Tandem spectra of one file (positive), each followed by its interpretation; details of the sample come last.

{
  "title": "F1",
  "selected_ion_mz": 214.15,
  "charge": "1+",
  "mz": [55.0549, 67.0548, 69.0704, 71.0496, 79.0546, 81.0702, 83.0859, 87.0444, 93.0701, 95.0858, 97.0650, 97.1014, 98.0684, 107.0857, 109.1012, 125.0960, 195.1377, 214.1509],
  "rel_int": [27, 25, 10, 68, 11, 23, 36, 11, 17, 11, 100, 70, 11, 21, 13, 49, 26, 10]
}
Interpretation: No formula scored well. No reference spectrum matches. Elutes at 211 s.

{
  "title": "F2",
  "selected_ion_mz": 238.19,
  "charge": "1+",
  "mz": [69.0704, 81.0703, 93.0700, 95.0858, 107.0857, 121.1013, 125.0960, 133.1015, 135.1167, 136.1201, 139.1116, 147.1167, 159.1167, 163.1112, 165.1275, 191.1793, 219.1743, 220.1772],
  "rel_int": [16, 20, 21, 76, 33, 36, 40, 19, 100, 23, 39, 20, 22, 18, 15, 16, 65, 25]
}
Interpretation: By mass alone: 165.1275 C11H17O+, 107.0857 C8H11+, 95.0858 C7H11+, 93.0700 C7H9+, 81.0703 C6H9+, 69.0704 C5H9+. No formula scored well. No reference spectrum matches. Elutes at 226 s.

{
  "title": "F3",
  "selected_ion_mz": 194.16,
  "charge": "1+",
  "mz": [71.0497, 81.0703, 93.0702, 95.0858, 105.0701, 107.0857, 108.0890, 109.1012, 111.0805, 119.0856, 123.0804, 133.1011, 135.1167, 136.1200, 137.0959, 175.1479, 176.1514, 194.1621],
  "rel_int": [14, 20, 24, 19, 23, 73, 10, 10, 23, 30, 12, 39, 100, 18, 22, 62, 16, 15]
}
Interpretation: No formula scored well. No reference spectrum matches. Elutes at 228 s.

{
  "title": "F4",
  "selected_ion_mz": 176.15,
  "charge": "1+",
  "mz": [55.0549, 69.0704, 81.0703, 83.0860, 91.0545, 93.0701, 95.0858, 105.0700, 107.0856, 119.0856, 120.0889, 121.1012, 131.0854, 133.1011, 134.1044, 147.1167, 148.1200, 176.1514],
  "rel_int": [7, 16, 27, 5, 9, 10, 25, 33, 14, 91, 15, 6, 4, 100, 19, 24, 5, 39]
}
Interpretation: No formula scored well. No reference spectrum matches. Elutes at 228 s.

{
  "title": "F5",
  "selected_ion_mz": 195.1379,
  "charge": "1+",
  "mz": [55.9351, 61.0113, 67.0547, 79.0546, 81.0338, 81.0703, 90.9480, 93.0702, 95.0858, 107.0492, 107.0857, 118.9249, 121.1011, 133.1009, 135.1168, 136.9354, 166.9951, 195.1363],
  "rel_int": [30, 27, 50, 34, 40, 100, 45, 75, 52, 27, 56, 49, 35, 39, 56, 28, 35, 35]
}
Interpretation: By mass alone: 107.0857 C8H11+, 107.0492 C7H7O+, 95.0858 C7H11+, 93.0702 C7H9+, 81.0703 C6H9+, 81.0338 C5H5O+, 79.0546 C6H7+, 67.0547 C5H7+. No formula scored well. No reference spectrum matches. Elutes at 233 s.

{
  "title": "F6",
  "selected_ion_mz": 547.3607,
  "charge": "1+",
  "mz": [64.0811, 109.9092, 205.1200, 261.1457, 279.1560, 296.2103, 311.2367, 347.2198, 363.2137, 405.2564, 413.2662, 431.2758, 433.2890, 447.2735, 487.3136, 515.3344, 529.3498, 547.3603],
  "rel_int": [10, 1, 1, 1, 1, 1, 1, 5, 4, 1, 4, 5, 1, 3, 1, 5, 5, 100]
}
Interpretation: No formula scored well. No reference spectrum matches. Elutes at 235 s.

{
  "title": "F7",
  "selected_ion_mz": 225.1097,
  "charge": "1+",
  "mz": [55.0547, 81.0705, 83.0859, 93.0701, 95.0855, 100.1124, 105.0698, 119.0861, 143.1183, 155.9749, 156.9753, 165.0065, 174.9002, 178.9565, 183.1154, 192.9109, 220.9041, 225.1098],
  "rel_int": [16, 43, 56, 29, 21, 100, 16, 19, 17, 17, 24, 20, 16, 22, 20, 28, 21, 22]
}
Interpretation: By mass alone: 143.1183 C7H15N2O+, 95.0855 C7H11+, 83.0859 C6H11+, 81.0705 C6H9+, 55.0547 C4H7+. No formula scored well. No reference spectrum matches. Elutes at 237 s.

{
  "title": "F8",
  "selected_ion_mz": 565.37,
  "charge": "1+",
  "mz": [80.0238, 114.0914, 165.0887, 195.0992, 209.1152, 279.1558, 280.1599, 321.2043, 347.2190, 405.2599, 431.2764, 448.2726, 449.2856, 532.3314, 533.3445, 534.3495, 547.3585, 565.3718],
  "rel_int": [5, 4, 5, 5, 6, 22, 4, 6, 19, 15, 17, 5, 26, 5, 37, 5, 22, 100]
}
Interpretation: By mass alone: 114.0914 C6H12NO+, 80.0238 C3H2N3+. No formula scored well. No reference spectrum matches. Elutes at 239 s.

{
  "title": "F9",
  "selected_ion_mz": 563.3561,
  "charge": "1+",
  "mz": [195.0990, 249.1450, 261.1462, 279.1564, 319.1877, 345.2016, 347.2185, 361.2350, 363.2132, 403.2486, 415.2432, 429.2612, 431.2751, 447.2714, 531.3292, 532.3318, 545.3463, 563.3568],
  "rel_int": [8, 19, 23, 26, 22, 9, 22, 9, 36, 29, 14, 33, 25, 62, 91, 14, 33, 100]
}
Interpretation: No formula scored well. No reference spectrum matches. Elutes at 243 s.

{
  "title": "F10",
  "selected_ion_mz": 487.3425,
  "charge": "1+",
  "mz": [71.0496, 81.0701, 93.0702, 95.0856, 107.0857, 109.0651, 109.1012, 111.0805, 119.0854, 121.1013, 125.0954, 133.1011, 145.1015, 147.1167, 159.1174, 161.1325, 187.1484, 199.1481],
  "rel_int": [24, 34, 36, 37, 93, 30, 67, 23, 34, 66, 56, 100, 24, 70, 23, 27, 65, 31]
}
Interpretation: By mass alone: 161.1325 C12H17+, 159.1174 C12H15+, 145.1015 C11H13+, 119.0854 C9H11+, 111.0805 C7H11O+, 109.1012 C8H13+, 109.0651 C7H9O+, 107.0857 C8H11+, 95.0856 C7H11+, 93.0702 C7H9+, 81.0701 C6H9+, 71.0496 C4H7O+. No formula scored well. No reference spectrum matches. Elutes at 247 s.

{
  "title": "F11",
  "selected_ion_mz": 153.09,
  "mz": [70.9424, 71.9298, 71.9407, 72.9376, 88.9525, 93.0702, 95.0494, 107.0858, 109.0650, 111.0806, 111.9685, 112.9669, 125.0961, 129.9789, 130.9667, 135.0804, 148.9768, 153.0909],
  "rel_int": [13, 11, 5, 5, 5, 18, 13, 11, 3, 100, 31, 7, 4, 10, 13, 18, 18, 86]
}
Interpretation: By mass alone: 111.0806 C7H11O+, 107.0858 C8H11+, 95.0494 C6H7O+, 93.0702 C7H9+. No formula scored well. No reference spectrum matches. Elutes at 266 s.

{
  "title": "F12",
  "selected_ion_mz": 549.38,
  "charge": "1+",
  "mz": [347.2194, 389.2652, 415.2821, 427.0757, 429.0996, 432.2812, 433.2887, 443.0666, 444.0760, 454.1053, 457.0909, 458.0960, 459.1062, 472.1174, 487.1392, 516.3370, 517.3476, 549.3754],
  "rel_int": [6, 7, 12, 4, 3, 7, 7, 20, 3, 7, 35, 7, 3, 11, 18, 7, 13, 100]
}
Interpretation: No formula scored well. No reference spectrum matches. Elutes at 268 s.

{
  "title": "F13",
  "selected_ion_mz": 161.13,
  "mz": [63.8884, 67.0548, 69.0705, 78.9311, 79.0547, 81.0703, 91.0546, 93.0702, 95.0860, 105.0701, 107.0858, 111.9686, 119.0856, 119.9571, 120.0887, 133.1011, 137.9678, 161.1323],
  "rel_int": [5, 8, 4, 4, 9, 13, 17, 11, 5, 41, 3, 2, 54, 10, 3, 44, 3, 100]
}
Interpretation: By mass alone: 95.0860 C7H11+, 81.0703 C6H9+, 69.0705 C5H9+, 67.0548 C5H7+. No formula scored well. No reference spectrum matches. Elutes at 281 s.

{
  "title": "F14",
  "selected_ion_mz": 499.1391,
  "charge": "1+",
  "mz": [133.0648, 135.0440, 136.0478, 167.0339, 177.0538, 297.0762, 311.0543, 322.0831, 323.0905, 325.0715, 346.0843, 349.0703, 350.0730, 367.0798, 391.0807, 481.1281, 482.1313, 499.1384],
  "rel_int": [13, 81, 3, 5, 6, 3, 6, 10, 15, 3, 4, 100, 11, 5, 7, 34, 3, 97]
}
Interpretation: No formula scored well. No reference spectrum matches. Elutes at 284 s.

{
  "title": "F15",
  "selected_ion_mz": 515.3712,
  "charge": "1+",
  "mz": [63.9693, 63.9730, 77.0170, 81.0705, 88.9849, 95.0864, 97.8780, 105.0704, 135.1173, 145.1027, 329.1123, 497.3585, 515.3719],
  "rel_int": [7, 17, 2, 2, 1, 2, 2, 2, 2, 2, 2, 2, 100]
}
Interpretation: By mass alone: 105.0704 C8H9+, 95.0864 C7H11+, 81.0705 C6H9+. No formula scored well. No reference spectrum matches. Elutes at 288 s.

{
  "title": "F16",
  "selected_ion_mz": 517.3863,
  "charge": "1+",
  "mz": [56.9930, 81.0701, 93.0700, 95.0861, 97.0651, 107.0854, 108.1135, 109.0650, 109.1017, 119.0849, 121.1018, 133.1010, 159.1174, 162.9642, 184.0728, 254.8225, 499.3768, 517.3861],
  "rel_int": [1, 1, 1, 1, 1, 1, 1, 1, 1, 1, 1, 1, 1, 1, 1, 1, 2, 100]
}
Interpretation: By mass alone: 159.1174 C12H15+, 119.0849 C9H11+, 109.1017 C8H13+, 109.0650 C7H9O+, 107.0854 C8H11+, 97.0651 C6H9O+, 95.0861 C7H11+, 93.0700 C7H9+, 81.0701 C6H9+. No formula scored well. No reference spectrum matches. Elutes at 312 s.

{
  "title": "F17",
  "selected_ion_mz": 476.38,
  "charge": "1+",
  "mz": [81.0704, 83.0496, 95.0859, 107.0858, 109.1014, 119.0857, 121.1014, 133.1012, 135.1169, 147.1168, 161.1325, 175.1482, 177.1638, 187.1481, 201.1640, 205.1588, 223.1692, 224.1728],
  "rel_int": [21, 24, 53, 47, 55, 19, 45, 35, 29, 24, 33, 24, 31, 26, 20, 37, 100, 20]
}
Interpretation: Best ion formula, uncertain: C30H51O4+. What was isolated is the M+1 isotope of that ion. (p = 0.87). Elutes at 315 s.

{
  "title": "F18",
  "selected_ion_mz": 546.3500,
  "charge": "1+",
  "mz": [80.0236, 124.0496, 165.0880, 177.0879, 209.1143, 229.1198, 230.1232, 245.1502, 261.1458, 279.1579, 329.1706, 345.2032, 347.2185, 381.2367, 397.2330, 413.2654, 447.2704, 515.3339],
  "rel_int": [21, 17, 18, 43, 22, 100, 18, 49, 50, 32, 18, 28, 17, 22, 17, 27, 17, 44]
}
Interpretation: By mass alone: 80.0236 C3H2N3+. No formula scored well. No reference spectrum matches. Elutes at 339 s.

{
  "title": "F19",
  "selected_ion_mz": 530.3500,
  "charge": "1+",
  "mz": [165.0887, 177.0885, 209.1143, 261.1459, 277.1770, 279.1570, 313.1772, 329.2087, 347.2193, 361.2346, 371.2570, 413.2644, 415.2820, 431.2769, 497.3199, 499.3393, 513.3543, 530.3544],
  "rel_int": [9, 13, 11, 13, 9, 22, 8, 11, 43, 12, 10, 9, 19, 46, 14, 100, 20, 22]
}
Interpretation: No formula scored well. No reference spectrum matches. Elutes at 352 s.

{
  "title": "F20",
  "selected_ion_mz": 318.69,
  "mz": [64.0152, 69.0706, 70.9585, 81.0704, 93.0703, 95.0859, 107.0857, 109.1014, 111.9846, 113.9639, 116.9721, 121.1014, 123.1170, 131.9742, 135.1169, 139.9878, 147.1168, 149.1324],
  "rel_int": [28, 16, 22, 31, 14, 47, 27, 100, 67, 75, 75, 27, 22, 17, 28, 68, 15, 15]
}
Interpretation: By mass alone: 109.1014 C8H13+, 107.0857 C8H11+, 95.0859 C7H11+, 93.0703 C7H9+, 81.0704 C6H9+, 69.0706 C5H9+. No formula scored well. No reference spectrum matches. Elutes at 370 s.

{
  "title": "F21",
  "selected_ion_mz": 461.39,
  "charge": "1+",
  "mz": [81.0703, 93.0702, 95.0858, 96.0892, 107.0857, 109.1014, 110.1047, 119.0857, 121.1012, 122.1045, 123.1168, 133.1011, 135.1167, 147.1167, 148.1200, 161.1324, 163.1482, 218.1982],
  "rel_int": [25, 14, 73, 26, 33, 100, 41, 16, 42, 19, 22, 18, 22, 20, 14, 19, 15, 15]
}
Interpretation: By mass alone: 163.1482 C12H19+, 161.1324 C12H17+, 123.1168 C9H15+, 119.0857 C9H11+, 109.1014 C8H13+, 107.0857 C8H11+, 95.0858 C7H11+, 93.0702 C7H9+, 81.0703 C6H9+. No formula scored well. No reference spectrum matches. Elutes at 372 s.

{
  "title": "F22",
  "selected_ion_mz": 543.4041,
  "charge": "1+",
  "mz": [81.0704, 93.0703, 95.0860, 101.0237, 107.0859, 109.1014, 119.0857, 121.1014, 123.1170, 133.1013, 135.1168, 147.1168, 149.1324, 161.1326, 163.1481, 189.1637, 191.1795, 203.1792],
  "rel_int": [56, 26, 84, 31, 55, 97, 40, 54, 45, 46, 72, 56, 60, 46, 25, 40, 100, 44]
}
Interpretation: By mass alone: 163.1481 C12H19+, 161.1326 C12H17+, 149.1324 C11H17+, 123.1170 C9H15+, 119.0857 C9H11+, 109.1014 C8H13+, 107.0859 C8H11+, 101.0237 C4H5O3+, 95.0860 C7H11+, 93.0703 C7H9+, 81.0704 C6H9+. No formula scored well. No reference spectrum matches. Elutes at 381 s.

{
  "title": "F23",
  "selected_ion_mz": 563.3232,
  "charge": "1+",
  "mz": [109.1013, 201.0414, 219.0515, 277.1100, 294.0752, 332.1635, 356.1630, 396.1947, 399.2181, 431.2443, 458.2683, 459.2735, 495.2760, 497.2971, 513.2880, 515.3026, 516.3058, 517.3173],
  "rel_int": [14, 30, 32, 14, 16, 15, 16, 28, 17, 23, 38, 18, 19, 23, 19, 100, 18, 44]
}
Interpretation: By mass alone: 109.1013 C8H13+. No formula scored well. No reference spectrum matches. Elutes at 394 s.

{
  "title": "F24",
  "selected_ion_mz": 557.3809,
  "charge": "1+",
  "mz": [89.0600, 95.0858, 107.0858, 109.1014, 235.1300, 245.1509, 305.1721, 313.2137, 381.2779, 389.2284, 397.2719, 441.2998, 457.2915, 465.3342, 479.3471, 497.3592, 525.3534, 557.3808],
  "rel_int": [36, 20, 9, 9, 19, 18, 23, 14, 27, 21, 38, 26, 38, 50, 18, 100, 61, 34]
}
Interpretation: By mass alone: 109.1014 C8H13+, 107.0858 C8H11+, 95.0858 C7H11+, 89.0600 C4H9O2+. Commonly read as 89.0600 (polyethylene glycol unit), though other structures fit. No formula scored well. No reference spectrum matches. Elutes at 410 s.

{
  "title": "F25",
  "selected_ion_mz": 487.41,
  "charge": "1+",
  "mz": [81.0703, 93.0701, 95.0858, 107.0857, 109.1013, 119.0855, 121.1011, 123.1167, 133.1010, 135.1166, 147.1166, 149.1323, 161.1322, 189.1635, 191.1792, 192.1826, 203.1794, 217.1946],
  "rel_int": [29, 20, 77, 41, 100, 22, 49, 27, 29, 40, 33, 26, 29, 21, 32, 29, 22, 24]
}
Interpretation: By mass alone: 161.1322 C12H17+, 149.1323 C11H17+, 123.1167 C9H15+, 119.0855 C9H11+, 109.1013 C8H13+, 107.0857 C8H11+, 95.0858 C7H11+, 93.0701 C7H9+, 81.0703 C6H9+. No formula scored well. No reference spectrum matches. Elutes at 426 s.

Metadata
Species: Euphorbiaceae
Mass spectrometer: Q-Exactive Plus
Preparation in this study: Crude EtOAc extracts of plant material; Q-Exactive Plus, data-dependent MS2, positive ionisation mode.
Method: Q-Exactive Plus, ddMS2, positive mode
Extract: ethyl acetate
Setting: New Caledonia
Material: plant crude extract
Study: New Caledonian Euphorbiaceae part1
Keywords: euphorbiaceae, new-caledonia
